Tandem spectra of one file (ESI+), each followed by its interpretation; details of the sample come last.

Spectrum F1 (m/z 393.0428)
135.046|6
145.030|5
149.023|28 <C8H5O3+>
150.027|17
163.039|57 <C9H7O3+>
164.045|5
185.021|13 <C9H6NaO3+>
230.989|4
231.011|100 <C6H8NaO8+>
232.018|9
279.080|7
Assignment: [M+Na]+ of C15H14O11; best candidate, uncertain: 2-O-Caffeoylhydroxycitric acid, O=C(O)CC(O)(C(=O)O)C(OC(=O)C=Cc1ccc(O)c(O)c1)C(=O)O. Estimated probability 0.59. Retention 63 s.
Chance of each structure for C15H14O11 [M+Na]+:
2-O-Caffeoylhydroxycitric acid, O=C(O)CC(O)(C(=O)O)C(OC(=O)C=Cc1ccc(O)c(O)c1)C(=O)O 59%
other 41%

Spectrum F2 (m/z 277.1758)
87.045|56 <C4H7O2+>
149.024|9 <C8H5O3+>
158.083|6
163.039|15
172.097|100 <C8H14NO3+>
173.101|11
267.043|5
Assignment: Best ion formula, uncertain: C12H25N2O5+. Estimated probability 0.90. Retention 65 s.

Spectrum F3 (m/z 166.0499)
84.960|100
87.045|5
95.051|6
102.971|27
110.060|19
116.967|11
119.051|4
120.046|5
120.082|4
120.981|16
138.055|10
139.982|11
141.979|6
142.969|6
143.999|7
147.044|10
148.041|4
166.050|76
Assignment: Reads as metal adduct ion. Estimated probability 0.65. Retention 67 s.

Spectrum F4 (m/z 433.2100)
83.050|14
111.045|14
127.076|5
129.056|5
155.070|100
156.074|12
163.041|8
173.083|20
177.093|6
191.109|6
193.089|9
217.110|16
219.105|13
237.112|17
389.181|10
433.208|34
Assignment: Small ions: 111.045 C6H7O2+, 83.050 C5H7O+. Retention 69 s.

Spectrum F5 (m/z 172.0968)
83.050|6 <C5H7O+ (C3H7NO2 lost)>
86.061|3
87.045|100 <C4H7O2+ (C4H7NO lost)>
88.049|6
89.072|9
100.113|10 <C6H14N+ (C2O3 lost)>
101.061|8
111.044|15 <C6H7O2+ (C2H7NO lost)>
125.963|5
128.144|7
129.055|8 <C6H9O3+ (C2H5N lost)>
130.967|5
148.977|15
150.016|3
155.072|15
172.097|24 <C8H14NO3+ (precursor)>
Assignment: Best ion formula, uncertain: C8H14NO3+. This scan alone may not settle the call. Estimated probability 0.78. Retention 71 s.

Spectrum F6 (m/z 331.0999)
81.071|3
85.030|2
87.045|1
97.029|1 <C5H5O2+>
110.061|1
127.040|1
152.071|6
168.068|1
194.084|3
227.055|1 <C10H11O6+>
245.103|3 <C11H17O6+ (CH3NaO3 lost)>
271.047|2
287.110|18 <C11H20NaO7+ (CO2 lost)>
288.118|2
308.903|2
314.128|2
331.100|100 <C12H20NaO9+ (precursor)>
Assignment: Best ion formula, uncertain: C12H20NaO9+. Estimated probability 0.64. Retention 71 s.

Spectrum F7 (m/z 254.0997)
86.061|5
87.045|66 <C4H7O2+>
89.061|6
101.061|6
163.041|5
169.037|12
172.097|100 <C8H14NO3+ (C2H3NaO2 lost)>
173.101|8
177.009|5
186.115|13
187.047|4
194.082|4 <C10H12NO3+ (H5NaO2 lost)>
205.004|5
208.064|4
213.926|14
230.985|5
232.930|6
254.100|19 <C10H17NNaO5+ (precursor)>
Assignment: C10H17NNaO5+; most likely C10H17NO5 as [M+Na]+. No structure assigned. This scan alone may not settle the call. Estimated probability 0.71. Retention 72 s.
Chance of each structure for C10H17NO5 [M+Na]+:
2-[acetyl(2-acetyloxyethyl)amino]ethyl acetate, CC(=O)OCCN(CCOC(C)=O)C(C)=O 29%
other 71%

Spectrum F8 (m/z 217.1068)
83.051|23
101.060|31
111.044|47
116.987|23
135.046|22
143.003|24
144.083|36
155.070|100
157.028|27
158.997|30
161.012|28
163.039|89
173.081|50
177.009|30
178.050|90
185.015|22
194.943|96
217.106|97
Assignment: Best ion formula, uncertain: C10H17O5+. This scan alone may not settle the call. Much of the strong signal is not assigned to this ion. Retention 72 s.

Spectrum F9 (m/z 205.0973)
87.045|25 <C4H7O2+>
101.060|20 <C5H9O2+>
118.067|8
121.066|4
130.088|10
132.082|6
144.083|11
144.103|3
146.060|77 <C9H8NO+ (C2H5NO lost)>
147.065|10
159.093|7
160.099|10
163.040|3
163.942|3
178.052|11
188.071|100 <C11H10NO2+ (NH3 lost)>
189.074|16
Assignment: [M+H]+ of C11H12N2O2, probably Tryptophan, NC(Cc1c[nH]c2ccccc12)C(=O)O. Class: Indoles and derivatives. This scan alone may not settle the call. Estimated probability 0.82. Retention 72 s.
Chance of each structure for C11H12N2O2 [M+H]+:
Tryptophan, NC(Cc1c[nH]c2ccccc12)C(=O)O 82%
other 18%

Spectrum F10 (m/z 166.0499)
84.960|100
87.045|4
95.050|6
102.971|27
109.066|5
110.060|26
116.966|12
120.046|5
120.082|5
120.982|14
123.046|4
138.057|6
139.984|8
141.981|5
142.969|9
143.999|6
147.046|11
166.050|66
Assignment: Reads as metal adduct ion. Estimated probability 0.65. Retention 73 s.

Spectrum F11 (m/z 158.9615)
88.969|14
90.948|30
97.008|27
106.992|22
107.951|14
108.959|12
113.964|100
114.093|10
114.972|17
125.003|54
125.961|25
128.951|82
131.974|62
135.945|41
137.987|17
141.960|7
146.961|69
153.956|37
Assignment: Reads as inorganic or metal-containing ion. Estimated probability 0.80. Retention 73 s.

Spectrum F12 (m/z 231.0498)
81.034|12 <C5H5O+>
85.029|14 <C4H5O2+>
86.061|4
87.008|8 <C3H3O3+>
87.045|100 <C4H7O2+>
99.044|7 <C5H7O2+>
109.029|9 <C6H5O2+>
127.039|10 <C6H7O3+>
130.088|4
158.081|5
172.097|56
Assignment: Best ion formula, uncertain: C9H11O7+. Estimated probability 0.66. Retention 74 s.
Chance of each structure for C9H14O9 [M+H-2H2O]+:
O=C(O)CC(=O)OCC1OC(O)C(O)C(O)C1O 43%
other 57%

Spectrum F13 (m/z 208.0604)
131.087|11
137.047|26 <C7H7NO2+•>
149.062|13
149.097|6
150.056|9
163.029|11
164.035|5 <C8H6NO3+ (C2H4O lost)>
165.045|21
168.031|12
178.050|63 <C9H8NO3+ (CH2O lost)>
180.065|100 <C9H10NO3+ (CO lost)>
181.071|14
183.055|15
184.972|17
190.052|8
193.037|32 <C9H7NO4+•>
203.941|10
208.060|57 <C10H10NO4+ (precursor)>
Assignment: Composition C10H10NO4+; not identified further. This scan alone may not settle the call. Estimated probability 0.94. Retention 74 s.

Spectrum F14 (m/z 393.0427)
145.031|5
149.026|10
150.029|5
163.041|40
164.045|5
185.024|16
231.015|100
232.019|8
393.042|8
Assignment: Best ion formula, uncertain: C15H14NaO11+. This ion alone may not settle the call. Retention 74 s.

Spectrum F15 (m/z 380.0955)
85.029|2 <C4H5O2+>
162.939|2
163.041|7
173.792|2
185.044|2 <C8H9O5+>
200.034|2 <C11H6NO3+>
218.042|16 <C9H9NNaO4+>
352.957|2
356.934|2
380.095|100 <C15H19NNaO9+ (precursor)>
Assignment: Tentatively HMBOA + O-Hex, COc1ccc2c(c1)OC(OC1OC(CO)C(O)C(O)C1O)C(=O)N2 or a related isomer (C15H19NO9, [M+Na]+). This scan alone may not settle the call. Estimated probability 0.66. Retention 75 s.
Chance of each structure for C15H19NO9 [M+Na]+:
HMBOA + O-Hex, COc1ccc2c(c1)OC(OC1OC(CO)C(O)C(O)C1O)C(=O)N2 66%
cyclo-dopa 5-O-glucoside, O=C(O)C1Cc2cc(OC3OC(CO)C(O)C(O)C3O)c(O)cc2N1 7%
O=C1Nc2ccc(CO)cc2OC1OC1OC(CO)C(O)C(O)C1O 3%
other 24%

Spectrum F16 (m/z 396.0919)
81.071|5 <C6H9+>
85.878|6
123.978|6
163.040|13
185.044|8
234.040|13 <C11H8NO5+>
356.048|7
386.725|7
396.090|100 <C15H19NNaO10+ (precursor)>
Assignment: Tentatively DIMBOA + O-Hex, COc1ccc2c(c1)OC(OC1OC(CO)C(O)C(O)C1O)C(=O)N2O or a related isomer (C15H19NO10, [M+Na]+). This scan alone may not settle the call. Estimated probability 0.61. Retention 75 s.
Chance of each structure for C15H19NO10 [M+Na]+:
DIMBOA + O-Hex, COc1ccc2c(c1)OC(OC1OC(CO)C(O)C(O)C1O)C(=O)N2O 61%
COc1ccc2c(c1)OC(O)C(=O)N2OC1OC(CO)C(O)C(O)C1O 3%
other 36%

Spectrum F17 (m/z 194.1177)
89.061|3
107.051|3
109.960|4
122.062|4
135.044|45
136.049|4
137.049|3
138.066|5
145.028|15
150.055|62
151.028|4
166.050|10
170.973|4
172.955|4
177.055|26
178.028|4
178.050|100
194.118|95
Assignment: Best ion formula, uncertain: C11H16NO2+. Retention 76 s.

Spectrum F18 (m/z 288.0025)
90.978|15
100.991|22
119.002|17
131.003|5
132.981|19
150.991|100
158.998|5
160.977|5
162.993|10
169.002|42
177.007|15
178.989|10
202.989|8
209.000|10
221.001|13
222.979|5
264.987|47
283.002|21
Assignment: Likely calcium adduct ion: CaC9H9N2O5Na+. Estimated probability 0.73. Retention 76 s.

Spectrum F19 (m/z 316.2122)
81.071|6
86.098|4
87.045|18
88.882|4
99.045|5 <C5H7O2+>
102.092|51 <C5H12NO+>
123.118|17
159.067|14
176.094|9
185.044|5
216.123|52 <C10H18NO4+>
225.895|5
316.212|100 <C16H30NO5+ (precursor)>
Assignment: [M+H]+ of C16H29NO5; best candidate, uncertain: COC(=O)CCC(=O)OCCN1C(C)(C)CC(O)CC1(C)C. This scan alone may not settle the call. Estimated probability 0.50. Retention 76 s.
Chance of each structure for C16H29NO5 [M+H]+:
COC(=O)CCC(=O)OCCN1C(C)(C)CC(O)CC1(C)C 50%
C=C(CC(=O)OC)OOCCN1C(C)(C)CC(O)CC1(C)C 6%
other 44%

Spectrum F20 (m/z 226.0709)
90.977|17
98.977|8
100.113|26
137.049|8
158.083|26
158.999|9
163.028|7
163.041|30
165.042|23 <C8H7NO3+•>
170.083|11
177.010|9
178.050|36 <C9H8NO3+ (CH4O2 lost)>
180.066|69 <C9H10NO3+ (CH2O2 lost)>
193.037|19 <C9H7NO4+•>
194.047|12
208.060|100 <C10H10NO4+ (H2O lost)>
209.064|15
209.168|11
Assignment: C10H12NO5+; most likely C10H11NO5 as [M+H]+. No structure assigned. Estimated probability 0.78. Retention 77 s.
Chance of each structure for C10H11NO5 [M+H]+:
HM2BOA, COc1ccc2c(c1OC)OC(O)C(=O)N2 25%
COc1c(CO)ccc2c1OC(O)C(=O)N2 5%
7-amino-3-hydroxy-4,6-dimethoxy-3H-2-benzofuran-1-one, COc1cc(OC)c2c(c1N)C(=O)OC2O 3%
other 67%

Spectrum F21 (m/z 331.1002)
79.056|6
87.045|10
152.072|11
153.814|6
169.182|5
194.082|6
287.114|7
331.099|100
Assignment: Composition C12H20NaO9+; not identified further. This scan alone may not settle the call. Retention 77 s.

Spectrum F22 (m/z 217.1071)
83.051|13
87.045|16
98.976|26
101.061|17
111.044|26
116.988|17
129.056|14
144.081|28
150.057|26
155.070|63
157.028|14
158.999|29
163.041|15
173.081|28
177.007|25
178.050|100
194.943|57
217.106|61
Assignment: C10H17O5+; most likely C10H16O5 as [M+H]+. No structure assigned. Much of the strong signal is not assigned to this ion. Retention 78 s.

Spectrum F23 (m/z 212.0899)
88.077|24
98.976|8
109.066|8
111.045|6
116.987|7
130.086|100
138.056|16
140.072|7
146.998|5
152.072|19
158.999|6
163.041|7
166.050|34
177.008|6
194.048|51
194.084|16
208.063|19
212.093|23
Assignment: Best ion formula, uncertain: C8H15NNaO4+. This scan alone may not settle the call. Retention 79 s.

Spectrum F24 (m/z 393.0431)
145.029|5 <C9H5O2+>
149.023|8 <C8H5O3+>
150.027|5
163.039|40 <C9H7O3+>
164.042|5
185.021|17 <C9H6NaO3+>
231.011|100 <C6H8NaO8+>
232.014|8
393.042|7 <C15H14NaO11+ (precursor)>
Assignment: [M+Na]+ of C15H14O11; best candidate, uncertain: 2-O-Caffeoylhydroxycitric acid, O=C(O)CC(O)(C(=O)O)C(OC(=O)C=Cc1ccc(O)c(O)c1)C(=O)O. Estimated probability 0.59. Retention 80 s.
Chance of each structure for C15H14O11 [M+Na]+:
2-O-Caffeoylhydroxycitric acid, O=C(O)CC(O)(C(=O)O)C(OC(=O)C=Cc1ccc(O)c(O)c1)C(=O)O 59%
other 41%

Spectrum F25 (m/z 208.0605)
84.961|11
98.977|10
137.047|28 <C7H7NO2+•>
149.062|16
149.098|9
150.057|12
163.026|19 <C8H5NO3+•>
165.042|23 <C8H7NO3+•>
168.032|11
177.009|9
178.050|82 <C9H8NO3+ (CH2O lost)>
179.056|9
180.066|100 <C9H10NO3+ (CO lost)>
181.071|12
183.055|13
184.972|19
193.037|36 <C9H7NO4+•>
208.064|47
Assignment: Composition C10H10NO4+; not identified further. This scan alone may not settle the call. Estimated probability 0.94. Retention 80 s.

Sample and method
Source: Zea mays
Acquired on: Q-Exactive
Sample: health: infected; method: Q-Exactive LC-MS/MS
Dataset: 3D-Maize I
Keywords: Maize, Metabolomics, LC-MS/MS
Accession: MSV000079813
